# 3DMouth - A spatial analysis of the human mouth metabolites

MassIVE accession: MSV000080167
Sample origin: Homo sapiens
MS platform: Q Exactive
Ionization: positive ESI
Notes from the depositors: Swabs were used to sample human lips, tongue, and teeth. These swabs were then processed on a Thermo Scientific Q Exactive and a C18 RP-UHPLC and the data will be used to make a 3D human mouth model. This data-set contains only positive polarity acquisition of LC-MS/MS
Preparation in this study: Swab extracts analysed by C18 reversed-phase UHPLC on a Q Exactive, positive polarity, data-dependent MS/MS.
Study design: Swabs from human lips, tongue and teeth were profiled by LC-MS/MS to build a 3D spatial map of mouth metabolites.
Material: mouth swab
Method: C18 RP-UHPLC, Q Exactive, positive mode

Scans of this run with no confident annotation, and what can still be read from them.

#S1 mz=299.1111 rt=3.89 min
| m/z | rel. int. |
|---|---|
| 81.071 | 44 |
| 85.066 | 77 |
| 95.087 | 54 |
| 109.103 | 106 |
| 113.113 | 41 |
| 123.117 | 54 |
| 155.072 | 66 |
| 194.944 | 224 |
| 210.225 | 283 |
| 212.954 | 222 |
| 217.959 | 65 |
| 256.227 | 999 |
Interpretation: Fragments with one fitting formula: 109.103 C8H13+, 95.087 C7H11+.

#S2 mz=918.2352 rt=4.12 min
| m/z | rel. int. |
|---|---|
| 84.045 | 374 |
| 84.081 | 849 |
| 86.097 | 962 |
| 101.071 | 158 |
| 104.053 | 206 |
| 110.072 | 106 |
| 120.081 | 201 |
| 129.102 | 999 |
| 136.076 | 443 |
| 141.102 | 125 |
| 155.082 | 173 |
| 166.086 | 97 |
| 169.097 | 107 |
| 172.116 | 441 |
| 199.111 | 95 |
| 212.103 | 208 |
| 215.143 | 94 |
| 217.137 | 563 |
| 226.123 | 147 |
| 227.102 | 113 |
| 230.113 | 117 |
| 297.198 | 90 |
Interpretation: Fragments with one fitting formula: 101.071 C4H9N2O+, 86.097 C5H12N+, 84.081 C5H10N+, 84.045 C4H6NO+.

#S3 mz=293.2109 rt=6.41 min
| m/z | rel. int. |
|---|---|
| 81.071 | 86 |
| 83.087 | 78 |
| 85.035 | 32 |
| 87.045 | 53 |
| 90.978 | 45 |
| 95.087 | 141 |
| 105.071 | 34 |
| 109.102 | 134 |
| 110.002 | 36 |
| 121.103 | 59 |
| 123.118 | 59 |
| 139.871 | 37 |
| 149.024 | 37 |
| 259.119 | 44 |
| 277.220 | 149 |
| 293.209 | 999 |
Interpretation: Tentative formulas, best first: C18H29O3+ (score 0.75, explains 79%). Fragments with one fitting formula: 123.118 C9H15+, 109.102 C8H13+, 95.087 C7H11+, 83.087 C6H11+, 81.071 C6H9+.

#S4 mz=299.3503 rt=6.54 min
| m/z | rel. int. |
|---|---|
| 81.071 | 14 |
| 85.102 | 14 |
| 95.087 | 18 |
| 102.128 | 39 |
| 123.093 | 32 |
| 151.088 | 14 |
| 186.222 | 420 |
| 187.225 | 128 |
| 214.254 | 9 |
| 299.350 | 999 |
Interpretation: The ion is C20H44N+. Likely class: Organonitrogen compounds. The selected precursor is its M+1 isotope peak. Confidence 0.92.

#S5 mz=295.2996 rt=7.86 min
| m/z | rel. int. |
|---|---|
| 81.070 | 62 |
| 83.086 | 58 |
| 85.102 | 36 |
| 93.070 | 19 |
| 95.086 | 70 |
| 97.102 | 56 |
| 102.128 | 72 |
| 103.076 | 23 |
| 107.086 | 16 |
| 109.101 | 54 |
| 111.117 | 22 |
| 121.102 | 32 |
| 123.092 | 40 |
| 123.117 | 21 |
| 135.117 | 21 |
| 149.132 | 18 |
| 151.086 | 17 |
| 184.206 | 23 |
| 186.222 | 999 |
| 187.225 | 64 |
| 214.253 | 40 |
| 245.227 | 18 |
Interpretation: The ion is C20H39O+. A better scan would help confirm this. Some main peaks are unassigned, so the spectrum may be mixed.

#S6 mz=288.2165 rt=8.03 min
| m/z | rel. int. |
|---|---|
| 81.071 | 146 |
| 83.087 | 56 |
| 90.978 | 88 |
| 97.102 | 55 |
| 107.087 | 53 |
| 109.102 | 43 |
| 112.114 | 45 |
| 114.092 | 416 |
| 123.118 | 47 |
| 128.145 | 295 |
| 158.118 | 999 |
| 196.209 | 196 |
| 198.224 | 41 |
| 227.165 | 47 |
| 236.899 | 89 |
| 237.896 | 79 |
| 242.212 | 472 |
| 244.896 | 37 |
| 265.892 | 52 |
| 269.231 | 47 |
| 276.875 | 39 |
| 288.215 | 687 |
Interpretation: Tentative formulas, best first: C15H30NO4+ (score 0.85, explains 78%). The first would be C15H29NO4 as [M+H]+. Precursor loses CH2O2 to 242.212. Fragments with one fitting formula: 128.145 C8H18N+, 97.102 C7H13+, 83.087 C6H11+, 81.071 C6H9+.
